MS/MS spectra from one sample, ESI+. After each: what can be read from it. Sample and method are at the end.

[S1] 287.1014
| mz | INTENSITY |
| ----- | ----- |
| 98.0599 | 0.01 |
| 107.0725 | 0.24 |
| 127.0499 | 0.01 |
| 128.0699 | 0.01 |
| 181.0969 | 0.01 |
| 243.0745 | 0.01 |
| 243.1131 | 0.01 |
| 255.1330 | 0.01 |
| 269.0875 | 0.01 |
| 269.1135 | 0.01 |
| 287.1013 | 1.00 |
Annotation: Unassigned. Retention time: 53 s.

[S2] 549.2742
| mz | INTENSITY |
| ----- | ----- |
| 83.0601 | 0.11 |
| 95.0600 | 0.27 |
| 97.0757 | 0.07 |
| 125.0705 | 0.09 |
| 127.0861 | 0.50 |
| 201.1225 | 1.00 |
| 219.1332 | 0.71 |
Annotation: By mass alone: 127.0861 C6H11N2O+, 125.0705 C6H9N2O+, 97.0757 C5H9N2+, 95.0600 C5H7N2+, 83.0601 C4H7N2+. Retention time: 56 s.

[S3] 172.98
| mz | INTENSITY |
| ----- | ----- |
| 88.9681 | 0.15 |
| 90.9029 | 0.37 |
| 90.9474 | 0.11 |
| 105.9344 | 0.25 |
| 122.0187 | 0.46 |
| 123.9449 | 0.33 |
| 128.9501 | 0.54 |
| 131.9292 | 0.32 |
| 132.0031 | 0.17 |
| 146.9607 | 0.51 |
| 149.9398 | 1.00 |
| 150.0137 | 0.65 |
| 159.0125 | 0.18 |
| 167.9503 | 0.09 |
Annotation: Likely inorganic or metal-containing ion. Confidence 0.80. Retention time: 44 s.

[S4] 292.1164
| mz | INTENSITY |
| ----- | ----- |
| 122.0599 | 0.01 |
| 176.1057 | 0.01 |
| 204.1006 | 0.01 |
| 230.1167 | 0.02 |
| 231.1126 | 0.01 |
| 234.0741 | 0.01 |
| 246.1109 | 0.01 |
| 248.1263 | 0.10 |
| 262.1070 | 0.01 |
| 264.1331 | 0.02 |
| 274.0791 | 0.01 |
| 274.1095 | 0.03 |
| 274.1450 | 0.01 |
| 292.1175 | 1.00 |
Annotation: By mass alone: 122.0599 C7H8NO+. Retention time: 58 s.

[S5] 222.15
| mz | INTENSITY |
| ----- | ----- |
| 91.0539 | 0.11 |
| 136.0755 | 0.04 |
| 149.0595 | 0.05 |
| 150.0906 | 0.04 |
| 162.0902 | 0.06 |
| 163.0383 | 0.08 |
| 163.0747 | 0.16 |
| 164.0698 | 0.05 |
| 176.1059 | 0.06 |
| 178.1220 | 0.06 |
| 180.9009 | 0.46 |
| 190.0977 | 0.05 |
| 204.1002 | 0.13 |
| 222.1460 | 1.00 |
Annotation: By mass alone: 150.0906 C9H12NO+, 136.0755 C8H10NO+, 91.0539 C7H7+. Commonly read as 91.0539 (benzyl or tropylium), though other structures fit. Retention time: 40 s.

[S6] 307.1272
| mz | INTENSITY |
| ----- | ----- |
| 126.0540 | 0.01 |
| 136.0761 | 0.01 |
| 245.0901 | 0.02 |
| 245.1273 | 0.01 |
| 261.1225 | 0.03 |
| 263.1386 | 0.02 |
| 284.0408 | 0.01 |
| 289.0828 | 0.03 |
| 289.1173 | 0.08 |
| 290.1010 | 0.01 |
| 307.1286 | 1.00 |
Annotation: By mass alone: 126.0540 C6H8NO2+. Retention time: 60 s.

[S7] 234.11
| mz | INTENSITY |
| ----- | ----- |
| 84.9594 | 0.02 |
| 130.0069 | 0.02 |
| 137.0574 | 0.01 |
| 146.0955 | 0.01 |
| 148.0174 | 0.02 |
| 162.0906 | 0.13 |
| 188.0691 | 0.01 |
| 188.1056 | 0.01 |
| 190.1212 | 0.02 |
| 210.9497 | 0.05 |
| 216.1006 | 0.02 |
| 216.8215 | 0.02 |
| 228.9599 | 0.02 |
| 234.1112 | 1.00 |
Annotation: By mass alone: 146.0955 C10H12N+. Retention time: 42 s.

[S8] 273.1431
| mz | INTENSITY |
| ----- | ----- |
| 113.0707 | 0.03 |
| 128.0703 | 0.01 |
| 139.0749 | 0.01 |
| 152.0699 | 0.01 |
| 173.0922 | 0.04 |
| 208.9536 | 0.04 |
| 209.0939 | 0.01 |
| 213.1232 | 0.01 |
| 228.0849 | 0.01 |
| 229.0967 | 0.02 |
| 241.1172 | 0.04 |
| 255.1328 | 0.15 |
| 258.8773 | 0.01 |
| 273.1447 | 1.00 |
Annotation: By mass alone: 113.0707 C5H9N2O+. Retention time: 57 s.

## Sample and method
Source given for the study: environmental samples
Acquired on: Q Exactive
Method: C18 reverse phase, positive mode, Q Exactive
Setting: Amazon rain-forest soil
Extract: solid phase extraction (PPL), methanol
Material: soil dissolved organic matter
Data set: Soil DOM
